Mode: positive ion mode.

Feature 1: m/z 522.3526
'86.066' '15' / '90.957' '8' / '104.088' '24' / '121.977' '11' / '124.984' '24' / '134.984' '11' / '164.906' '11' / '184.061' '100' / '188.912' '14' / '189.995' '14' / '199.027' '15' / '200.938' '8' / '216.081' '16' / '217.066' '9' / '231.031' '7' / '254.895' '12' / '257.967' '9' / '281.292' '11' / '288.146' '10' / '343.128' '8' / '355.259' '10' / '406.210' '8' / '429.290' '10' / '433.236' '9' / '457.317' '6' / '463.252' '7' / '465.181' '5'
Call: Best ion formula, uncertain: C26H53NO7P+. This scan alone may not settle the call. Retention time: 375 s.

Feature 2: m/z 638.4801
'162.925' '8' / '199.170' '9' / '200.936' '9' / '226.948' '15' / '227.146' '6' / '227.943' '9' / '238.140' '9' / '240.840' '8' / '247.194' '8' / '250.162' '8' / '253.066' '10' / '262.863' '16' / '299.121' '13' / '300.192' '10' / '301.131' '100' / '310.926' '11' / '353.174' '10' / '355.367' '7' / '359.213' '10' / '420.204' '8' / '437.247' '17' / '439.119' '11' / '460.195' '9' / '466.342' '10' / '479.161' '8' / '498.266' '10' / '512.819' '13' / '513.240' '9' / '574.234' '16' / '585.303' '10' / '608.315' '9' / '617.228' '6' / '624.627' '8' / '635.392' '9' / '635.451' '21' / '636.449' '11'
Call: Best ion formula, uncertain: C33H69NO8P+. This scan alone may not settle the call. Retention time: 388 s.

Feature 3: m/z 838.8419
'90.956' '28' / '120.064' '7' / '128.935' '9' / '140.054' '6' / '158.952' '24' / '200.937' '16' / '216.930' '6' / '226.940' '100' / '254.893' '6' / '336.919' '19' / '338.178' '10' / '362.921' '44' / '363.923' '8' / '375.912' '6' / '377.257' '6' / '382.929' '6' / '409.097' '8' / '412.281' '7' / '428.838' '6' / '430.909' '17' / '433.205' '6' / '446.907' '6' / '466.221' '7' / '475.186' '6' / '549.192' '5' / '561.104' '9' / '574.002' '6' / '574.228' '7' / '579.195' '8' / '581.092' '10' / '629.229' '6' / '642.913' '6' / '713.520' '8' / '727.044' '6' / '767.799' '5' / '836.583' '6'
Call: Likely salt cluster ion: C12H12O24Na13+. This scan alone may not settle the call. Estimated probability 0.69. Retention time: 403 s.

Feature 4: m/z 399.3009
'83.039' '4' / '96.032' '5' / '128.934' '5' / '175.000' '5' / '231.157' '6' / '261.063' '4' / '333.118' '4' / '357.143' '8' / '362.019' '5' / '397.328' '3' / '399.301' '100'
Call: Best ion formula, uncertain: C25H39N2O2+. This scan alone may not settle the call. Retention time: 407 s.

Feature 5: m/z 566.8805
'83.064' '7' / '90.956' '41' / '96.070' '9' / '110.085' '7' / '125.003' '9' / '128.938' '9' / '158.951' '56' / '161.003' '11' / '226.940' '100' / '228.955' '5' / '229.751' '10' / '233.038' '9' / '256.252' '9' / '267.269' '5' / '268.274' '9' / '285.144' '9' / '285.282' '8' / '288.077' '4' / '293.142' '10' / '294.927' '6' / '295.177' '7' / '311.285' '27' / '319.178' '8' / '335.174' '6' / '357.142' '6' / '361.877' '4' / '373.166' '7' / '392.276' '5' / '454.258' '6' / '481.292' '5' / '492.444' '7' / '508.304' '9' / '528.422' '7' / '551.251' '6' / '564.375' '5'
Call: Likely inorganic or metal-containing ion. This scan alone may not settle the call. Estimated probability 0.76. Retention time: 411 s.

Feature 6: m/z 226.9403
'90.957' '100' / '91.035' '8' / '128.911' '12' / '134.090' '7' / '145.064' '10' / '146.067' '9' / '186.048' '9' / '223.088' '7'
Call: Best ion formula, uncertain: C8HCl2N2O2+. This scan alone may not settle the call. Some main peaks are unassigned, so the spectrum may be mixed. Retention time: 419 s.

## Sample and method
Instrument: maXis
Preparation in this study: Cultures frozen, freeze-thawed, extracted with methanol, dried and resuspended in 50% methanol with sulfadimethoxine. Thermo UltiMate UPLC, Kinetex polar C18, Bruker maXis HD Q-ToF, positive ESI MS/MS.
Run type: medium control
Time: 72 h anaerobic incubation
Strain: Prevotella oris F0302
Method: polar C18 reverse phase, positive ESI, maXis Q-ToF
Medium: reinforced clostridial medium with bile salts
Extract: methanol
Title: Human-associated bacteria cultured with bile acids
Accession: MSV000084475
